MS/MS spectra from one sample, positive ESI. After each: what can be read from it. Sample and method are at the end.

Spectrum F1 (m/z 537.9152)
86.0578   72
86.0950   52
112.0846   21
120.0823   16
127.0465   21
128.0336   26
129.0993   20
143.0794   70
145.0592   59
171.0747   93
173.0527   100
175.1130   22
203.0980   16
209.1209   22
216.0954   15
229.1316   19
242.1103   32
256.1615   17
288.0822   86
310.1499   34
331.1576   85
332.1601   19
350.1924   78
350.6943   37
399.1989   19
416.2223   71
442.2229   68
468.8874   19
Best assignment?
Small ions: 145.0592 C5H9N2O3+, 128.0336 C5H6NO3+, 86.0950 C5H12N+. Commonly read as 86.0950 (leucine or isoleucine immonium), though other structures fit. No confident formula. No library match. Retention time: 2.1 min.

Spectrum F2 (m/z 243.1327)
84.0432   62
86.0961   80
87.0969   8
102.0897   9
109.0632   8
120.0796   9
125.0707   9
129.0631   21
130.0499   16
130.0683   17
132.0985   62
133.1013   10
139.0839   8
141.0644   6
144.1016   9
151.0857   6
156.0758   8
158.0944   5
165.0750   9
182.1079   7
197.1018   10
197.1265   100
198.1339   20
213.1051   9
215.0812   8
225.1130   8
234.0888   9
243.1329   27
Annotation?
C11H19N2O4+; most likely C11H18N2O4 as [M+H]+. No structure assigned. A better scan would help confirm this. Estimated probability 0.75. Retention time: 2.1 min.
Assigned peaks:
- 243.1329 precursor
- 197.1265 C10H17N2O2+
- 151.0857 C8H11N2O+
- 144.1016 C7H14NO2+
- 141.0644 C6H9N2O2+
- 130.0499 C5H8NO3+
- 125.0707 C6H9N2O+
- 86.0961 C5H12N+
- 84.0432 C4H6NO+
Chance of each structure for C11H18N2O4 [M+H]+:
- Pyroglutamylleucine, CC(C)CC(NC(=O)C1CCC(=O)N1)C(=O)O: 29%
- PyroglutamylIsoleucine, CCC(C)C(NC(=O)C1CCC(=O)N1)C(=O)O: 8%
- 2-[(5-oxopyrrolidine-2-carbonyl)amino]hexanoic acid, CCCCC(NC(=O)C1CCC(=O)N1)C(=O)O: 5%
- something else: 58%

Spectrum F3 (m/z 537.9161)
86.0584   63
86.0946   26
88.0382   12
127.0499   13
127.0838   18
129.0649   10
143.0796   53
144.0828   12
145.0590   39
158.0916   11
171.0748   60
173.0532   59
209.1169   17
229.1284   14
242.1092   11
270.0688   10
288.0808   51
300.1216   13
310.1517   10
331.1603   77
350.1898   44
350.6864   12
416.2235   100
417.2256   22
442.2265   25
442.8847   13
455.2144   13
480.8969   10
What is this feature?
Small ions: 88.0382 C3H6NO2+. No confident formula. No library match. Retention time: 2.1 min.

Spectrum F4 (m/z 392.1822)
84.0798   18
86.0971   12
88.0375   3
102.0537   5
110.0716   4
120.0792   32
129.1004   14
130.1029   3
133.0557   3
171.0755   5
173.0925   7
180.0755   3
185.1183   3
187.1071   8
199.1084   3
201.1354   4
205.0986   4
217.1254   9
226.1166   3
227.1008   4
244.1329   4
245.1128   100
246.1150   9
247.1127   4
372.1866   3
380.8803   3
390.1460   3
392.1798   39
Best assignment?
Best ion formula, uncertain: C19H26N3O6+. Estimated probability 0.58. Retention time: 2.1 min.
Assigned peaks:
- 392.1798 precursor
- 245.1128 C10H17N2O5+
- 244.1329 C15H18NO2+
- 187.1071 C8H15N2O3+
- 173.0925 C7H13N2O3+
- 171.0755 C7H11N2O3+
- 102.0537 C4H8NO2+
- 86.0971 C5H12N+
- 84.0798 C5H10N+
Chance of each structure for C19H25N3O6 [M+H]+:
- NC(Cc1ccccc1)C(=O)N1CCC(C(=O)NC(CC(=O)O)C(=O)O)CC1: 39%
- something else: 61%

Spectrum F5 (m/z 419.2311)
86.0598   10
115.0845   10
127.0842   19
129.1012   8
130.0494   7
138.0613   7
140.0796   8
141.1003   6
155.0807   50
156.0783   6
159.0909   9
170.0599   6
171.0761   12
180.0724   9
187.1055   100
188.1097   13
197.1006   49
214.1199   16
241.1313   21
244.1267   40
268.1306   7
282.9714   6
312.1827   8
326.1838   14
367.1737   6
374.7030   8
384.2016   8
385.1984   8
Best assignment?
Small ions: 159.0909 C10H11N2+, 130.0494 C5H8NO3+, 86.0598 C4H8NO+. No confident formula. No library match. Retention time: 2.0 min.

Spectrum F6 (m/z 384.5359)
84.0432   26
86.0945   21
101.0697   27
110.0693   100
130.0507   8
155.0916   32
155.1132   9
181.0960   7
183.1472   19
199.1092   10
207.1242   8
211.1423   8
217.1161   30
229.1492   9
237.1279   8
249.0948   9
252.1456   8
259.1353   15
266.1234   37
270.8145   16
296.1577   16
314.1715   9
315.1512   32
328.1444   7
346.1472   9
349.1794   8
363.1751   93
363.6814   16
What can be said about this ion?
Small ions: 101.0697 C4H9N2O+. No confident formula. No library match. Retention time: 2.1 min.

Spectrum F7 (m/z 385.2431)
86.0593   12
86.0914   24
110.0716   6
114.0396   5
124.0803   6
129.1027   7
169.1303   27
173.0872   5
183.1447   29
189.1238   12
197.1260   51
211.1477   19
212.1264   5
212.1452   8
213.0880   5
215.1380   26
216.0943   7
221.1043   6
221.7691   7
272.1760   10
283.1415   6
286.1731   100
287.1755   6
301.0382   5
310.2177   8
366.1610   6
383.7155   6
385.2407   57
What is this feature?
Best ion formula, uncertain: C18H33N4O5+. Estimated probability 0.53. Retention time: 2.0 min.
Assigned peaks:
- 385.2407 precursor
- 286.1731 C13H24N3O4+
- 272.1760 C16H22N3O+
- 215.1380 C10H19N2O3+
- 213.0880 C9H13N2O4+
- 212.1264 C11H18NO3+
- 211.1477 C16H19+
- 189.1238 C8H17N2O3+
- 129.1027 C6H13N2O+
- 110.0716 C5H8N3+
- 86.0593 C4H8NO+

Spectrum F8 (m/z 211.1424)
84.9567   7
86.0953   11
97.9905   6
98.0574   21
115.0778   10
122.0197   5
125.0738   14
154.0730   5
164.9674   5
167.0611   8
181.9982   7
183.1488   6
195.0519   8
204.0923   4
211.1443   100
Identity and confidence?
Ion formula C11H19N2O2+; adduct and structure open. A better scan would help confirm this. Retention time: 3.2 min.

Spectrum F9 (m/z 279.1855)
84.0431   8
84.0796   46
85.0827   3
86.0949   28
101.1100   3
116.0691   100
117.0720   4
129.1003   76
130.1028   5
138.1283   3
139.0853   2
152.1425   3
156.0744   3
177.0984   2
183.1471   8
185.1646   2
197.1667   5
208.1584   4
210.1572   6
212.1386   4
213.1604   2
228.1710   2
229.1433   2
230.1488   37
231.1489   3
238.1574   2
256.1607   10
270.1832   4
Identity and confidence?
Best ion formula, uncertain: C19H23N2+. A better scan would help confirm this. Some main peaks are unassigned, so the spectrum may be mixed. Retention time: 2.2 min.

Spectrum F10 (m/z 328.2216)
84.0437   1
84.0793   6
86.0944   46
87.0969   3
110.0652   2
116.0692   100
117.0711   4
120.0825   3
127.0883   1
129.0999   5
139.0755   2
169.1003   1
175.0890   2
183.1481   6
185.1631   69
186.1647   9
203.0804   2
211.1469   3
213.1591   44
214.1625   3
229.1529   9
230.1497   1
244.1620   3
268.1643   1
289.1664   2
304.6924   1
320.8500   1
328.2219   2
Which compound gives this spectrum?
Tentatively Ile-Val-Pro, CCC(C)C(N)C(=O)NC(C(=O)N1CCCC1C(=O)O)C(C)C or a related isomer (C16H29N3O4, [M+H]+). Class: Carboxylic acids and derivatives. Estimated probability 0.52. Retention time: 2.2 min.
Assigned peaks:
- 328.2219 precursor
- 229.1529 C11H21N2O3+
- 213.1591 C11H21N2O2+
- 185.1631 C10H21N2O+
- 183.1481 C10H19N2O+
- 116.0692 C5H10NO2+
Chance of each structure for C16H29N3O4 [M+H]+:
- Val-Leu-Pro, CC(C)CC(NC(=O)C(N)C(C)C)C(=O)N1CCCC1C(=O)O: 29%
- Val-Ile-Pro, CCC(C)C(NC(=O)C(N)C(C)C)C(=O)N1CCCC1C(=O)O: 14%
- Ile-Val-Pro, CCC(C)C(N)C(=O)NC(C(=O)N1CCCC1C(=O)O)C(C)C: 6%
- Leu-Val-Pro, CC(C)CC(N)C(=O)NC(C(=O)N1CCCC1C(=O)O)C(C)C: 5%
- something else: 46%

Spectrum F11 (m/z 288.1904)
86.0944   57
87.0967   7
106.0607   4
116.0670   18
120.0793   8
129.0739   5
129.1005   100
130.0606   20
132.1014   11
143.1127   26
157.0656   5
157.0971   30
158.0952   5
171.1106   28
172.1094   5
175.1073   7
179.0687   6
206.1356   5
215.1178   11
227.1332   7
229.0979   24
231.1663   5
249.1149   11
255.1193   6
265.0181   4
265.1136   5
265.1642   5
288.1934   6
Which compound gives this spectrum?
Ion formula C13H26N3O4+; adduct and structure open. A better scan would help confirm this. Some main peaks are unassigned, so the spectrum may be mixed. Retention time: 2.0 min.

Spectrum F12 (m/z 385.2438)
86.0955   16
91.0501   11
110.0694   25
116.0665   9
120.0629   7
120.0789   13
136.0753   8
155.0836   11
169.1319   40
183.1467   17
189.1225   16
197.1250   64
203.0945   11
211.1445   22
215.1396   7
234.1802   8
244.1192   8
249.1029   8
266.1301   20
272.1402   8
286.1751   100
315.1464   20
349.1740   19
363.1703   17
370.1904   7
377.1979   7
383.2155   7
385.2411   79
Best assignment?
Best ion formula, uncertain: C18H33N4O5+. Estimated probability 0.57. Retention time: 2.1 min.
Assigned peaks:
- 385.2411 precursor
- 286.1751 C13H24N3O4+
- 234.1802 C10H24N3O3+
- 215.1396 C10H19N2O3+
- 211.1445 C11H19N2O2+
- 203.0945 C12H13NO2+•
- 197.1250 C5H17N4O4+
- 189.1225 C8H17N2O3+
- 169.1319 C9H17N2O+
- 136.0753 C8H10NO+
- 91.0501 C2H7N2O2+
- 86.0955 C5H12N+

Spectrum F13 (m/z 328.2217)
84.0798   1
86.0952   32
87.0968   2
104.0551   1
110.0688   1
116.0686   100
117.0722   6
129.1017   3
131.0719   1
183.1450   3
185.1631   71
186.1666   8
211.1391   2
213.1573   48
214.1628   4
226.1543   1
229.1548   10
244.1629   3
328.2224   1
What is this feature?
Ion formula C16H30N3O4+; adduct and structure open. A better scan would help confirm this. Some main peaks are unassigned, so the spectrum may be mixed. Retention time: 2.2 min.

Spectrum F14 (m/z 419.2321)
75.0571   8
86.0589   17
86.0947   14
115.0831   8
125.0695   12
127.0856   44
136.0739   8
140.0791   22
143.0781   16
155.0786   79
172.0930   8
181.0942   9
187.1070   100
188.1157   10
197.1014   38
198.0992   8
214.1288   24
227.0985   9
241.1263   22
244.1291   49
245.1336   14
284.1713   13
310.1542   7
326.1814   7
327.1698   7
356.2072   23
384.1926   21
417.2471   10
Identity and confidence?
Losses from the precursor: H2O + NH3 to 384.1926. Small ions: 86.0589 C4H8NO+. No confident formula. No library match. Retention time: 2.0 min.

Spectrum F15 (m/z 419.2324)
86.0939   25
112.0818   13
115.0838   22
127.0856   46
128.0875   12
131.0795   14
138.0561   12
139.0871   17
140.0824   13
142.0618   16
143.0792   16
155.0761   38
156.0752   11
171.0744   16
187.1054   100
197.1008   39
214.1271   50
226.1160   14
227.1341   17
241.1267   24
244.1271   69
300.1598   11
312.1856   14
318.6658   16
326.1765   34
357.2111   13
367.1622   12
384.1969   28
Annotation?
Small ions: 139.0871 C7H11N2O+. No confident formula. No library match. Retention time: 2.0 min.

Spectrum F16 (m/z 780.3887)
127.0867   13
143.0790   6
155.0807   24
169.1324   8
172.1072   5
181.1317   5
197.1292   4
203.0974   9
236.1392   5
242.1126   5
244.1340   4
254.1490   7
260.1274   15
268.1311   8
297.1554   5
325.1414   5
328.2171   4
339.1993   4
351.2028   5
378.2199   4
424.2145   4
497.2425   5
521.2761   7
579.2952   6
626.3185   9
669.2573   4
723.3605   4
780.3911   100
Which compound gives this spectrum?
C34H54N9O12+; most likely C34H53N9O12 as [M+H]+. No structure assigned. A better scan would help confirm this. Estimated probability 0.80. Retention time: 2.0 min.
Assigned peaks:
- 780.3911 precursor
- 723.3605 C32H51N8O11+
- 579.2952 C23H43N6O11+
- 260.1274 C15H18NO3+
- 254.1490 C12H20N3O3+
- 236.1392 C12H18N3O2+
- 197.1292 C10H17N2O2+
- 172.1072 C7H14N3O2+
- 169.1324 C9H17N2O+
- 155.0807 C7H11N2O2+
- 127.0867 C6H11N2O+

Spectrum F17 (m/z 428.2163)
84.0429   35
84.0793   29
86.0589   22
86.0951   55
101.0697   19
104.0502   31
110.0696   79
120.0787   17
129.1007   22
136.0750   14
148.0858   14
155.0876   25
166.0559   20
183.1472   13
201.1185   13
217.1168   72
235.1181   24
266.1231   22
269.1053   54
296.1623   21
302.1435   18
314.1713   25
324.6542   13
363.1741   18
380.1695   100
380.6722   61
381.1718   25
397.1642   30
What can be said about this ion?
Small ions: 104.0502 C7H6N+, 101.0697 C4H9N2O+, 86.0951 C5H12N+, 86.0589 C4H8NO+, 84.0793 C5H10N+. Commonly read as 86.0951 (leucine or isoleucine immonium), 84.0793 (lysine or pipecolate immonium), though other structures fit. No confident formula. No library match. Retention time: 2.3 min.

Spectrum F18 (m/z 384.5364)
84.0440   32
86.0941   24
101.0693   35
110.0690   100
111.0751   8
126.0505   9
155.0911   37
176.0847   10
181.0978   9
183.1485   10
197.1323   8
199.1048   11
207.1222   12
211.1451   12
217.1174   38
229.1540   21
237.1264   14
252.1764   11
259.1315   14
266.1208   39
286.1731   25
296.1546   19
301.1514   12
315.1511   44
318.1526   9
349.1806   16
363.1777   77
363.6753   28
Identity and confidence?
Small ions: 84.0440 C4H6NO+. Commonly read as 84.0440 (glutamate or glutamine fragment), though other structures fit. No confident formula. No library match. Retention time: 2.1 min.

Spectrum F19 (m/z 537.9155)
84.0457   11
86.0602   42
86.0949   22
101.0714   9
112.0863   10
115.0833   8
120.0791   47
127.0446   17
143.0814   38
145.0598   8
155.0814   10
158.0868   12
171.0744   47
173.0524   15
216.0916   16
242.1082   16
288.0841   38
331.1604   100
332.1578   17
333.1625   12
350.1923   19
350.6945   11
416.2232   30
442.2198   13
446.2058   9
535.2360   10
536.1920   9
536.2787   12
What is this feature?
Small ions: 145.0598 C5H9N2O3+, 101.0714 C4H9N2O+, 86.0602 C4H8NO+. No confident formula. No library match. Retention time: 2.1 min.

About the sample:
Study organism: Homo sapiens
Instrument: maXis
Extract: SPE, 100% methanol elution
Medium: brain heart infusion broth
Setting: anaerobic
Material: culture supernatant
Method: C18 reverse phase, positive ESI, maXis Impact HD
Strain: Bacteroides sp. 9 1 42FAA
Title: HMP cultures full set
Accession: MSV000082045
